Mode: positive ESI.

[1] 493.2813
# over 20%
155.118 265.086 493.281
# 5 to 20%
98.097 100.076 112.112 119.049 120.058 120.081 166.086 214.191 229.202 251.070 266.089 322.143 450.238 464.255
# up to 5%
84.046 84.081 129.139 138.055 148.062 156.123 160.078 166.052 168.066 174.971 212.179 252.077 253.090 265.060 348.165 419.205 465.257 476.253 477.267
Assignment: Tentatively O=C1C2c3cc(ccc3OC2c2ccc(O)cc2)C2CC(O)=NCCCN1CCCCNCCCN2 or a related isomer (C28H36N4O4, [M+H]+). Confidence 0.51. Retention 34 s.
Possible structures for C28H36N4O4 [M+H]+ (probability): O=C1C2c3cc(ccc3OC2c2ccc(O)cc2)C2CC(O)=NCCCN1CCCCNCCCN2, p=0.35; O=C1CC2NCCCNCCCCN(CCCN1)C(=O)C=Cc1ccc(O)c(c1)Oc1ccc2cc1, p=0.12; O=C1CC2NCCCNCCCCN(CCCN1)C(=O)C1c3c(cccc32)OC1c1ccc(O)cc1, p=0.11; O=C1CC2NCCCCNCCCN(CCCN1)C(=O)C1c3cc2ccc3OC1c1ccc(O)cc1, p=0.06; not listed, p=0.36

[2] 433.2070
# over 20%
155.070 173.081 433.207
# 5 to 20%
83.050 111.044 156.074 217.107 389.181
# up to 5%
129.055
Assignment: [M+H]+ of C20H32O10; best candidate, uncertain: 1,4,7,14,17,20-hexaoxacyclohexacosane-8,13,21,26-tetrone, O=C1CCCCC(=O)OCCOCCOC(=O)CCCCC(=O)OCCOCCO1. Likely class: Carboxylic acids and derivatives. Confidence 0.67. Retention 24 s.
Possible structures for C20H32O10 [M+H]+ (probability): 1,4,7,14,17,20-hexaoxacyclohexacosane-8,13,21,26-tetrone, O=C1CCCCC(=O)OCCOCCOC(=O)CCCCC(=O)OCCOCCO1, p=0.67; not listed, p=0.33

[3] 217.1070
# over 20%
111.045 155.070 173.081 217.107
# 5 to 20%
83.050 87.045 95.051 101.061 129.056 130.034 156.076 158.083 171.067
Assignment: Tentative composition C9H14N4NaO+. A better scan would help confirm this. Retention 25 s.

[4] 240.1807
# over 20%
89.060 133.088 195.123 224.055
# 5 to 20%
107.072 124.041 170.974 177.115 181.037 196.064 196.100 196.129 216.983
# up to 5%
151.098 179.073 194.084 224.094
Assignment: Tentative composition C10H26NO5+. Confidence 0.53. Retention 35 s.

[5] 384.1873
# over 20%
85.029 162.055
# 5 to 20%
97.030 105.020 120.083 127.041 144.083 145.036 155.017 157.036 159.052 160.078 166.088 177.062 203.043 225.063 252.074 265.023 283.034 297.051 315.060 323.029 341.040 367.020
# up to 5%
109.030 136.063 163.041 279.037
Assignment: Composition C15H30NO10+; not identified further. A better scan would help confirm this. Confidence 0.91. Retention 35 s.

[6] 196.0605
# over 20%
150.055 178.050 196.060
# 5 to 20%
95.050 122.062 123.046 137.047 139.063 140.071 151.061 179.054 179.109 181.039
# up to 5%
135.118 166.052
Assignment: C9H10NO4+; most likely C9H9NO4 as [M+H]+. No structure assigned. A better scan would help confirm this. Confidence 0.86. Retention 25 s.
Possible structures for C9H9NO4 [M+H]+ (probability): 2-Hydroxy-7-methoxy-2H-1,4-benzoxazin-3(4H)-one, COc1ccc2c(c1)OC(O)C(=O)N2, p=0.34; not listed, p=0.66

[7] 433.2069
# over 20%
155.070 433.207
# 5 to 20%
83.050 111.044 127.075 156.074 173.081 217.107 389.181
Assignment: [M+H]+ of C20H32O10; best candidate, uncertain: 1,4,7,14,17,20-hexaoxacyclohexacosane-8,13,21,26-tetrone, O=C1CCCCC(=O)OCCOCCOC(=O)CCCCC(=O)OCCOCCO1. Likely class: Carboxylic acids and derivatives. Confidence 0.67. Retention 29 s.
Possible structures for C20H32O10 [M+H]+ (probability): 1,4,7,14,17,20-hexaoxacyclohexacosane-8,13,21,26-tetrone, O=C1CCCCC(=O)OCCOCCOC(=O)CCCCC(=O)OCCOCCO1, p=0.67; not listed, p=0.33

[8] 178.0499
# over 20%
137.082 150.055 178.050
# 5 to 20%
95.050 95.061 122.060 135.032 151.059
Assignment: Tentative composition C9H8NO3+. Confidence 0.89. Retention 24 s.
Possible structures (probability): 5-Methoxyisatin, COc1ccc2c(c1)C(=O)C(=O)N2 as [M+H]+, p=0.09; 2-Hydroxy-7-methoxy-2H-1,4-benzoxazin-3(4H)-one, COc1ccc2c(c1)OC(O)C(=O)N2 as [M+H-H2O]+, p=0.09; not listed, p=0.82

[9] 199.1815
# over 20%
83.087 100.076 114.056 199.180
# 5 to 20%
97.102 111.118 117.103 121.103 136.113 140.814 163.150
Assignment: Tentative composition C11H23N2O+. Confidence 0.64. Retention 28 s.

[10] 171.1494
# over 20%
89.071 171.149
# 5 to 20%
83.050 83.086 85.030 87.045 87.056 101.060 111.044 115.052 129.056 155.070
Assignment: Tentative composition C9H19N2O+. Confidence 0.69. Retention 24 s.
Possible structures for C9H18N2O [M+H]+ (probability): 2-amino-N-cyclohexylpropanamide, CC(N)C(=O)NC1CCCCC1, p=0.08; 3-Cyclohexyl-1,1-dimethylurea, CN(C)C(=O)NC1CCCCC1, p=0.06; not listed, p=0.86

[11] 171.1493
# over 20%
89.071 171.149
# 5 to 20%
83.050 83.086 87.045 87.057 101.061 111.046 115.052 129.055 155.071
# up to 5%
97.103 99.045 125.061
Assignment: C9H19N2O+; most likely C9H18N2O as [M+H]+. No structure assigned. Confidence 0.85. Retention 30 s.
Possible structures for C9H18N2O [M+H]+ (probability): 3-Cyclohexyl-1,1-dimethylurea, CN(C)C(=O)NC1CCCCC1, p=0.24; 1-Cyclohexyl-3-ethylurea, CCNC(=O)NC1CCCCC1, p=0.05; not listed, p=0.71

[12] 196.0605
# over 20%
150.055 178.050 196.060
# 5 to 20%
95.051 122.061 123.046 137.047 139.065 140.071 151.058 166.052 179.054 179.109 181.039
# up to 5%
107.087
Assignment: C9H10NO4+; most likely C9H9NO4 as [M+H]+. No structure assigned. A better scan would help confirm this. Confidence 0.86. Retention 30 s.
Possible structures for C9H9NO4 [M+H]+ (probability): 2-Hydroxy-7-methoxy-2H-1,4-benzoxazin-3(4H)-one, COc1ccc2c(c1)OC(O)C(=O)N2, p=0.34; not listed, p=0.66

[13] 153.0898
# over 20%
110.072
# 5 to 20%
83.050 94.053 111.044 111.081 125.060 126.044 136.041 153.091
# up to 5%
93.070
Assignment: C9H13O2+; most likely C9H12O2 as [M+H]+. No structure assigned. Retention 28 s.

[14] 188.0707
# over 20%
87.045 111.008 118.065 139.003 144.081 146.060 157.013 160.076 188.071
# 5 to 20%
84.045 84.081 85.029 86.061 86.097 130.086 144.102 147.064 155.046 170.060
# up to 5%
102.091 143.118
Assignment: Tentative composition C11H10NO2+. Possibly formed in the source. Retention 34 s.

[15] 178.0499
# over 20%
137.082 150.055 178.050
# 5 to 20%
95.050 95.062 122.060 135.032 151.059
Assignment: Tentative composition C9H8NO3+. Confidence 0.89. Retention 30 s.
Possible structures (probability): 5-Methoxyisatin, COc1ccc2c(c1)C(=O)C(=O)N2 as [M+H]+, p=0.05; 2-Hydroxy-7-methoxy-2H-1,4-benzoxazin-3(4H)-one, COc1ccc2c(c1)OC(O)C(=O)N2 as [M+H-H2O]+, p=0.05; not listed, p=0.90

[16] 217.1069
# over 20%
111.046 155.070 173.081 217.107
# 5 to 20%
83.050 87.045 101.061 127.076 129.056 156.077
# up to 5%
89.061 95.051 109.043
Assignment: Tentative composition C9H14N4NaO+. A better scan would help confirm this. Retention 20 s.

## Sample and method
Sample origin: Zea mays
Acquired on: Q-Exactive
Method: Q-Exactive LC-MS/MS
Health: infected
Study: 3D-Maize I
MassIVE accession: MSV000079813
